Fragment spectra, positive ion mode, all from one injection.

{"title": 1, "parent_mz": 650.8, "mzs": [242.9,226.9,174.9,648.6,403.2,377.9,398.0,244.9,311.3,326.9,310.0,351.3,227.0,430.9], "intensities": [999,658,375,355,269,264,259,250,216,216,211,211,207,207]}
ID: Likely inorganic or metal-containing ion. Estimated probability 0.65. RT 13.2 min.

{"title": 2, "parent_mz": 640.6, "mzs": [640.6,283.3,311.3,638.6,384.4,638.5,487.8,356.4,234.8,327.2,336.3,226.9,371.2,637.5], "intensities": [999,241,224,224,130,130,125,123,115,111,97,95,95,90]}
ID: Fragments: 384.4 C24H50NO2+, 311.3 C20H39O2+, 283.3 C18H35O2+. Tentative composition C40H82NO4+. RT 10.9 min.

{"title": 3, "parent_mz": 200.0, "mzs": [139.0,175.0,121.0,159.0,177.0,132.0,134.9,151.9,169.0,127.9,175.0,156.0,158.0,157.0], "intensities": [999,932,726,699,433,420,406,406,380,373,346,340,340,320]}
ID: Likely inorganic or metal-containing ion. Estimated probability 0.65. RT 13.4 min.

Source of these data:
Organism listed for the study: Bryozoan and Tunicates
Instrument: maXis
Study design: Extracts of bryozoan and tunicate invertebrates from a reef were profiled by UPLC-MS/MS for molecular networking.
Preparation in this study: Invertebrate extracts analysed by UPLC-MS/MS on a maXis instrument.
Material: invertebrate extract (bryozoan or tunicate)
Method: UPLC-MS/MS, maXis
Data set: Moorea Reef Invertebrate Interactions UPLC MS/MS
